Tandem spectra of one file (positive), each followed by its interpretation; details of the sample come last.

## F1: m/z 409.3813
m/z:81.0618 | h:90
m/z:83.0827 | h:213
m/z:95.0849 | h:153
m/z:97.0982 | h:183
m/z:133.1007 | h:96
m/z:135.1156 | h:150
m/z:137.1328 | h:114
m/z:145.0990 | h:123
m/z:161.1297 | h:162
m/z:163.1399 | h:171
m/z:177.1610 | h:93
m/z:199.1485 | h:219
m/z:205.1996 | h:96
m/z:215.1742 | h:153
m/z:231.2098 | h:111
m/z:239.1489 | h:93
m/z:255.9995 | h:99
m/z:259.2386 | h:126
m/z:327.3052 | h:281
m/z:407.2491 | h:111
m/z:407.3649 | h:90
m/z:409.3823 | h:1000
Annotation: By mass alone: 135.1156 C10H15+, 133.1007 C10H13+, 95.0849 C7H11+. tR 12.6 min.

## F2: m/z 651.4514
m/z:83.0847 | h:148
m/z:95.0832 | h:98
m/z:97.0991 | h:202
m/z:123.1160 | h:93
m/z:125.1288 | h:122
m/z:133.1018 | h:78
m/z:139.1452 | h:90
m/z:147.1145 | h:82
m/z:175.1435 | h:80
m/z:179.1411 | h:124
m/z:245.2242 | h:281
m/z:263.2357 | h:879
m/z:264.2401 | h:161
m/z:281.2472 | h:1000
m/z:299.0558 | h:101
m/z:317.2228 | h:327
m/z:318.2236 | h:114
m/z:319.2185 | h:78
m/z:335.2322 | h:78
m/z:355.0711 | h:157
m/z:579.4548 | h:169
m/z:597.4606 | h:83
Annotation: By mass alone: 123.1160 C9H15+, 83.0847 C6H11+. tR 12.6 min.

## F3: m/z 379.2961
m/z:85.0974 | h:52
m/z:87.0440 | h:25
m/z:97.0985 | h:24
m/z:98.9827 | h:1000 | assignment:H4O4P+
m/z:99.1106 | h:25
m/z:111.1147 | h:49
m/z:113.1303 | h:37
m/z:116.9930 | h:40
m/z:121.0990 | h:23
m/z:123.1176 | h:41
m/z:149.0953 | h:24
m/z:175.1094 | h:50
m/z:193.0947 | h:23
m/z:195.1157 | h:40
m/z:239.1423 | h:130
m/z:240.1510 | h:29
m/z:259.1196 | h:26
m/z:289.2852 | h:66
m/z:301.2699 | h:24
m/z:311.2731 | h:24
m/z:359.3415 | h:26
m/z:377.3273 | h:112
Annotation: C20H44O4P+; most likely C20H43O4P as [M+H]+. No structure assigned. (p = 0.86). tR 12.6 min.
Chance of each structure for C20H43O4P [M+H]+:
- 20% didecyl hydrogen phosphate, CCCCCCCCCCOP(=O)(O)OCCCCCCCCCC
- 4% bis(2-propylheptyl) hydrogen phosphate, CCCCCC(CCC)COP(=O)(O)OCC(CCC)CCCCC
- 76% something else

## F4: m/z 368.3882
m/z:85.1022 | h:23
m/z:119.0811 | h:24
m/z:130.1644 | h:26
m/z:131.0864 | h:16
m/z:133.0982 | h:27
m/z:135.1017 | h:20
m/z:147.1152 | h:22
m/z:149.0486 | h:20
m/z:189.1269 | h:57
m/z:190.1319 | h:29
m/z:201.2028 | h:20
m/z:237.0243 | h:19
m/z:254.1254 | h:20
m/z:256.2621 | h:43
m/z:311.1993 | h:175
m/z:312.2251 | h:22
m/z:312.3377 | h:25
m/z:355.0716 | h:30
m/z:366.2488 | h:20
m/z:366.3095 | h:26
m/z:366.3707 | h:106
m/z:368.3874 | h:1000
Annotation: Tentative composition C24H50NO+. The call may need more than this one scan. tR 12.6 min.

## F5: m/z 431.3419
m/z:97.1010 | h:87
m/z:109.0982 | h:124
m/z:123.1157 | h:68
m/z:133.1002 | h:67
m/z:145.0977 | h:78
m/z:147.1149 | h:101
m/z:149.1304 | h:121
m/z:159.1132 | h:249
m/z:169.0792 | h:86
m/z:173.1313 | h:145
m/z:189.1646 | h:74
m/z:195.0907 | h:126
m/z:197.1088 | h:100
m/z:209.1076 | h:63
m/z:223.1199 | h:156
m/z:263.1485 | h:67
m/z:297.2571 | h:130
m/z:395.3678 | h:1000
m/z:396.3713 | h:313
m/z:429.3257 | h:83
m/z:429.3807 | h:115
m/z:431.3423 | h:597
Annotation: By mass alone: 173.1313 C13H17+, 133.1002 C10H13+, 123.1157 C9H15+, 97.1010 C7H13+. tR 12.7 min.

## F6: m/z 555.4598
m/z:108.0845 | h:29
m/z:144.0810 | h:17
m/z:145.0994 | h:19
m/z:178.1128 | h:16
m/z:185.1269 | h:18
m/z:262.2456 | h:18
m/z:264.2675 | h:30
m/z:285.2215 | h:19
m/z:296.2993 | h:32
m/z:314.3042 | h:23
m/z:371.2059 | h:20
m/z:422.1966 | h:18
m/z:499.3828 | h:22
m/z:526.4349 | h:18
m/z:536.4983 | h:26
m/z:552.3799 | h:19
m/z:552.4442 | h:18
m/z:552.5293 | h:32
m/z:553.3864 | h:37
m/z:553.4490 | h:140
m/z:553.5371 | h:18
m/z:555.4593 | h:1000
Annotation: Unknown. tR 12.7 min.

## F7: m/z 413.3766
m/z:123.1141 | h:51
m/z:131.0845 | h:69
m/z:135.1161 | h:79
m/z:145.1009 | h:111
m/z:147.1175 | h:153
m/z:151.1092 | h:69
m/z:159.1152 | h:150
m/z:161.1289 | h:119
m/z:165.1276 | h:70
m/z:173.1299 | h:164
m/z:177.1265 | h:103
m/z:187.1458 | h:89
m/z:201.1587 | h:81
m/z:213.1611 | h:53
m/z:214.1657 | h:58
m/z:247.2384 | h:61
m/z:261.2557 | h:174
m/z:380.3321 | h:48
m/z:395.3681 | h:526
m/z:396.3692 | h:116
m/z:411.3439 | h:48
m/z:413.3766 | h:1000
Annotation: The ion is C29H49O+. tR 12.7 min.

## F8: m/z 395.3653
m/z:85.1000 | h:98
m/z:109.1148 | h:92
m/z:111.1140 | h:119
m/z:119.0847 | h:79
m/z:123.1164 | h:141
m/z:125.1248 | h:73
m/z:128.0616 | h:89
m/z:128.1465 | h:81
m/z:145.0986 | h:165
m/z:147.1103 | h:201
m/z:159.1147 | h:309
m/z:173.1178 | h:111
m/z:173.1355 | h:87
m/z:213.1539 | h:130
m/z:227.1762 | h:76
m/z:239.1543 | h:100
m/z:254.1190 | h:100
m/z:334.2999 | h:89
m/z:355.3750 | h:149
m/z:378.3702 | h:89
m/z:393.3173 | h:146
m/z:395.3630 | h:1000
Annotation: Tentative composition C29H47+. This ion alone may not settle the call. tR 12.7 min.

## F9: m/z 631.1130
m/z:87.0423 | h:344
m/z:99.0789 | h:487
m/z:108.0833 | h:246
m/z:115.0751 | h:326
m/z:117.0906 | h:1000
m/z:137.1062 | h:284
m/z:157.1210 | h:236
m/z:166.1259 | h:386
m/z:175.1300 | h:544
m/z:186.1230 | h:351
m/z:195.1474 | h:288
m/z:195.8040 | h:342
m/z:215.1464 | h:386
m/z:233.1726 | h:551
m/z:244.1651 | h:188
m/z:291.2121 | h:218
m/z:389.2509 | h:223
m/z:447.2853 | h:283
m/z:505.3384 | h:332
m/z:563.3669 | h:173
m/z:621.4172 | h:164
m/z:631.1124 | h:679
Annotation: By mass alone: 157.1210 C9H17O2+, 137.1062 C8H13N2+, 117.0906 C6H13O2+, 115.0751 C6H11O2+. tR 12.7 min.

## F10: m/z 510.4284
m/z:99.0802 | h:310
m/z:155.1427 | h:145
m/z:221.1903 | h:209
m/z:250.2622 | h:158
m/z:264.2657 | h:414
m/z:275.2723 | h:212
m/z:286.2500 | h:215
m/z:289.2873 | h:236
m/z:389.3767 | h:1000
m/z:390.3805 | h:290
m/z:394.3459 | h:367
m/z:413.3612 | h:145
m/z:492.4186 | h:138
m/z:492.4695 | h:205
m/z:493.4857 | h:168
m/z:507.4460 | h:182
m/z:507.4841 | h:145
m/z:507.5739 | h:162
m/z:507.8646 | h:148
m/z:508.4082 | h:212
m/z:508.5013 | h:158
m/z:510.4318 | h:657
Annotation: By mass alone: 155.1427 C10H19O+, 99.0802 C6H11O+. tR 12.8 min.

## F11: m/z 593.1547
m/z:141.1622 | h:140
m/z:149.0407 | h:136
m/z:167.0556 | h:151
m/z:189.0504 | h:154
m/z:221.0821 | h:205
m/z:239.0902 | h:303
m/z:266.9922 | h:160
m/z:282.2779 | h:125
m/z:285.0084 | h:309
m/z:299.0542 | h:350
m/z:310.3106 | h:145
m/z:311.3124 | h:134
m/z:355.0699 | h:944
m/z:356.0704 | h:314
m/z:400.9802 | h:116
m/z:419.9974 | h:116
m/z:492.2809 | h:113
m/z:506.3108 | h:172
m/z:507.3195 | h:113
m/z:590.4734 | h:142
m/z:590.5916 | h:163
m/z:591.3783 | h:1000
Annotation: By mass alone: 141.1622 C10H21+. tR 12.8 min.

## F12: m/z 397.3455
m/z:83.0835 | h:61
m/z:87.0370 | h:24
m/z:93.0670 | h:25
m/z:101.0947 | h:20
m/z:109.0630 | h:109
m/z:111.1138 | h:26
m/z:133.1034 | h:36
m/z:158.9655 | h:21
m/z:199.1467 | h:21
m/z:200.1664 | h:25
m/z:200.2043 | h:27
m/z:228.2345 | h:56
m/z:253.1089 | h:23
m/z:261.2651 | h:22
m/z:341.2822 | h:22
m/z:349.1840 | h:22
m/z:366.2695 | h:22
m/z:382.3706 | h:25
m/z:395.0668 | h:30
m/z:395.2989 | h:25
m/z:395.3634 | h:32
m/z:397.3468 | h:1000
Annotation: Neutral losses: C4H8 to 341.2822. tR 12.8 min.

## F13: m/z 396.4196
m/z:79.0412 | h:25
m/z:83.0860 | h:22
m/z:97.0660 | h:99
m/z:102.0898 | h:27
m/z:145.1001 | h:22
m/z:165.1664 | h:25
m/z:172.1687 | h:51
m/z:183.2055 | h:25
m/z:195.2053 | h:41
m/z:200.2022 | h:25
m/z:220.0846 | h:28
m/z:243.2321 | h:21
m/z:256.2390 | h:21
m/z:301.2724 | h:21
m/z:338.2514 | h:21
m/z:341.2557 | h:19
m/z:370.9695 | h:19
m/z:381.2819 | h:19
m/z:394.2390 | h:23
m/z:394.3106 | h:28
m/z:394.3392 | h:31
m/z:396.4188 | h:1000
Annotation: By mass alone: 172.1687 C10H22NO+, 145.1001 C11H13+. tR 12.8 min.

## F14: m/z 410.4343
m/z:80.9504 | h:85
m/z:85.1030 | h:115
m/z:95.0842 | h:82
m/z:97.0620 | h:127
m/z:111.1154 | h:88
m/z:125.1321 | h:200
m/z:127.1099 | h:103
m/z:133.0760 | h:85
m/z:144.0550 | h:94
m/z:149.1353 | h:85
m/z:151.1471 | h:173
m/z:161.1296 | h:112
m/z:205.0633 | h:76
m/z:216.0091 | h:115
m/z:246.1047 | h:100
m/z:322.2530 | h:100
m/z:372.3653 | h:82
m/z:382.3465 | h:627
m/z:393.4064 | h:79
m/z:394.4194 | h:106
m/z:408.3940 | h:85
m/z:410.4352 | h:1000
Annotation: Neutral losses: NH3 to 393.4064. By mass alone: 151.1471 C11H19+, 125.1321 C9H17+, 111.1154 C8H15+, 95.0842 C7H11+. tR 12.9 min.

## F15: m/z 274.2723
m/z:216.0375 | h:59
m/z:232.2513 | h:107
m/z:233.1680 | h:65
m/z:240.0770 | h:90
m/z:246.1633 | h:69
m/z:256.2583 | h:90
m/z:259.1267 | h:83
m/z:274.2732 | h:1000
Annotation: Tentative composition C16H36NO2+. This scan alone may not settle the call. tR 13.0 min.

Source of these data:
Source given for the study: Sediment community
MS platform: maXis
Run details: material: sediment extract; method: maXis; extract: ethyl acetate
Study: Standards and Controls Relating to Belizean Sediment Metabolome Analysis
Keywords: Sediment metabolome
Accession: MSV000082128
